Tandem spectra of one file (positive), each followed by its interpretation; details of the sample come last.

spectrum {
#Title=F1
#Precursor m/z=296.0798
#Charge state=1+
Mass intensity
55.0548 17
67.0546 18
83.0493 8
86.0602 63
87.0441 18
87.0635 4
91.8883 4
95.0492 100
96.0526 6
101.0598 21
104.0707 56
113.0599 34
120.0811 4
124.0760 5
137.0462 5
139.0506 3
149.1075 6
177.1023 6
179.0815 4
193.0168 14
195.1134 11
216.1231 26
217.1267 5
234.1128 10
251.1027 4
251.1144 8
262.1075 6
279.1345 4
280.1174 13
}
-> Precursor loses SO3 to 216.1231. Small ions: 149.1075 C9H13N2+, 137.0462 C5H5N4O+, 113.0599 C6H9O2+, 104.0707 C4H10NO2+, 101.0598 C5H9O2+, 95.0492 C6H7O+, 87.0441 C4H7O2+, 86.0602 C4H8NO+, 83.0493 C5H7O+, 67.0546 C5H7+, 55.0548 C4H7+. Candidate ion formulas, none certain: C10H18NO7S+ (71% of fragment height); C13H15ClN3O3+ (74% of fragment height). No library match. Retention time: 0.8 min.

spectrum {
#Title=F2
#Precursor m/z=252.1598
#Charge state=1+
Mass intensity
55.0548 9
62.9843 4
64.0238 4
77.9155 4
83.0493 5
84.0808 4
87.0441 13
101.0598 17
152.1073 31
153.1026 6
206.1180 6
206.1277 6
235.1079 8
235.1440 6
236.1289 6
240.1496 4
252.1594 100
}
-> Ion formula probably C14H22NO3+. Confidence 0.71. Retention time: 1.0 min.
Peaks:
55.0548 = C4H7+
83.0493 = C5H7O+
84.0808 = C5H10N+
87.0441 = C4H7O2+
101.0598 = C5H9O2+
152.1073 = C9H14NO+
206.1180 = C12H16NO2+
236.1289 = C13H18NO3+
252.1594 = precursor

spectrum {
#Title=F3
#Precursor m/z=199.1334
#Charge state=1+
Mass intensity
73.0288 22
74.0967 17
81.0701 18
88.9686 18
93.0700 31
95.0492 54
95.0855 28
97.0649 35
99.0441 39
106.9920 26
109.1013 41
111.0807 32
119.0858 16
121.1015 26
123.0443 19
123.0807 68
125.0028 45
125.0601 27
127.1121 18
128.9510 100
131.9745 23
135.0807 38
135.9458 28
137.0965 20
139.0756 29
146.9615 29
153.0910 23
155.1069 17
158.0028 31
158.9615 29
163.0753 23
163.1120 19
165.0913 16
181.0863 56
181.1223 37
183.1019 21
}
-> C11H19O3+; most likely C11H18O3 as [M+H]+. No structure assigned. Confidence 0.88. Retention time: 2.2 min.
Peaks:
73.0288 = C3H5O2+
81.0701 = C6H9+
93.0700 = C7H9+
95.0492 = C6H7O+
95.0855 = C7H11+
97.0649 = C6H9O+
99.0441 = C5H7O2+
109.1013 = C8H13+
111.0807 = C7H11O+
119.0858 = C9H11+
121.1015 = C9H13+
123.0807 = C8H11O+
125.0601 = C7H9O2+
127.1121 = C8H15O+
135.0807 = C9H11O+
137.0965 = C9H13O+
139.0756 = C8H11O2+
153.0910 = C9H13O2+
155.1069 = C9H15O2+
163.1120 = C11H15O+
165.0913 = C10H13O2+
181.1223 = C11H17O2+
183.1019 = C10H15O3+

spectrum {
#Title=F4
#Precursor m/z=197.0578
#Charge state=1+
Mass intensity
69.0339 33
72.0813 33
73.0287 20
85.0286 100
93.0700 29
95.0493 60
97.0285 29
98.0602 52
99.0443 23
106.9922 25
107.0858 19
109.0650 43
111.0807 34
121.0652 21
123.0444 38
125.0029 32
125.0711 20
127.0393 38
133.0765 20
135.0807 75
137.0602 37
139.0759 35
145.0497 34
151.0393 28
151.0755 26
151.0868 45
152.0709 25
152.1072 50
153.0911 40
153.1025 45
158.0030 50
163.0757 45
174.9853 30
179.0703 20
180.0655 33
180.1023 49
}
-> Small ions: 133.0765 C8H9N2+, 127.0393 C6H7O3+, 125.0711 C6H9N2O+, 123.0444 C7H7O2+, 121.0652 C8H9O+, 109.0650 C7H9O+, 99.0443 C5H7O2+, 98.0602 C5H8NO+, 97.0285 C5H5O2+, 95.0493 C6H7O+, 93.0700 C7H9+, 85.0286 C4H5O2+, 73.0287 C3H5O2+, 72.0813 C4H10N+, 69.0339 C4H5O+. No formula scored well. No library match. Retention time: 1.2 min.

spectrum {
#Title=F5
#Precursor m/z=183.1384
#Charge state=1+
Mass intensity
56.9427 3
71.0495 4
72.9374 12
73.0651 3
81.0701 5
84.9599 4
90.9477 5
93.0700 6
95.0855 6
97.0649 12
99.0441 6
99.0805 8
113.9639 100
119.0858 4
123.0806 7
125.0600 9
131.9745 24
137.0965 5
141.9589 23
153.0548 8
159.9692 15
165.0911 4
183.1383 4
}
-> The ion is C11H19O2+. This scan alone may not settle the call. Some main peaks are unassigned, so the spectrum may be mixed. Retention time: 2.2 min.

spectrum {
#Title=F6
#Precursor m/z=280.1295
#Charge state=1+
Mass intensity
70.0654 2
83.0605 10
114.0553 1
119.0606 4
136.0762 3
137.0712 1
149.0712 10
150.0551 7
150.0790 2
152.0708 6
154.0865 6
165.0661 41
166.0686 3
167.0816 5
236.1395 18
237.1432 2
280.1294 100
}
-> Ion formula probably C13H18N3O4+. The call may need more than this one scan. Confidence 0.53. Retention time: 2.2 min.
Peaks:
70.0654 = C4H8N+
83.0605 = C4H7N2+
119.0606 = C7H7N2+
136.0762 = C8H10NO+
149.0712 = C8H9N2O+
150.0551 = C8H8NO2+
152.0708 = C8H10NO2+
154.0865 = C8H12NO2+
165.0661 = C8H9N2O2+
167.0816 = C8H11N2O2+
236.1395 = C12H18N3O2+
280.1294 = precursor
Ranked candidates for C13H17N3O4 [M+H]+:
asparaginyl-phenylalanine, NC(=O)CC(N)C(=O)NC(Cc1ccccc1)C(=O)O: 0.25
NC(=O)C(Cc1ccccc1)NC(=O)C(N)CC(=O)O: 0.04
not listed: 0.71

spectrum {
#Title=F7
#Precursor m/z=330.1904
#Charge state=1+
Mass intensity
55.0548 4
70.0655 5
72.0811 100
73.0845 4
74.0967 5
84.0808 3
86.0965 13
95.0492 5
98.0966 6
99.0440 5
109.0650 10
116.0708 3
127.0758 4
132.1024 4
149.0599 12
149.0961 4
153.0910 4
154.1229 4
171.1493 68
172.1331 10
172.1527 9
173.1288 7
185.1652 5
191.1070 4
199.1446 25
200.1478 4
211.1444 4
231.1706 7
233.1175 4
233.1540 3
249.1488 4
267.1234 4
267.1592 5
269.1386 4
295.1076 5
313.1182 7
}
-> Small ions: 173.1288 C8H17N2O2+, 172.1331 C9H18NO2+, 171.1493 C9H19N2O+, 109.0650 C7H9O+, 99.0440 C5H7O2+, 98.0966 C6H12N+, 86.0965 C5H12N+, 72.0811 C4H10N+. No formula scored well. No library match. Retention time: 2.4 min.

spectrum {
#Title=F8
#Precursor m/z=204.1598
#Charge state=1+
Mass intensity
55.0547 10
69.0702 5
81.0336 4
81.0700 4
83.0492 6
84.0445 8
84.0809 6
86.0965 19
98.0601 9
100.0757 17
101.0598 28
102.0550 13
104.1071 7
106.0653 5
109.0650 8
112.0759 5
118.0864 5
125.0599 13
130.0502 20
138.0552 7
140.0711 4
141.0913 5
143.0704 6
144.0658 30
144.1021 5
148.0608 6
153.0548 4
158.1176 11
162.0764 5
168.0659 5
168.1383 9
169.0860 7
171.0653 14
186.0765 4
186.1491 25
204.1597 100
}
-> C10H22NO3+; most likely C10H21NO3 as [M+H]+. No structure assigned. Confidence 0.90. Retention time: 0.5 min.
Peaks:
55.0547 = C4H7+
69.0702 = C5H9+
81.0336 = C5H5O+
81.0700 = C6H9+
83.0492 = C5H7O+
84.0445 = C4H6NO+
84.0809 = C5H10N+
86.0965 = C5H12N+
98.0601 = C5H8NO+
100.0757 = C5H10NO+
101.0598 = C5H9O2+
102.0550 = C4H8NO2+
104.1071 = C5H14NO+
106.0653 = C7H8N+
109.0650 = C7H9O+
112.0759 = C6H10NO+
118.0864 = C5H12NO2+
141.0913 = C8H13O2+
144.1021 = C7H14NO2+
158.1176 = C8H16NO2+
168.1383 = C10H18NO+
186.1491 = C10H20NO2+
204.1597 = precursor
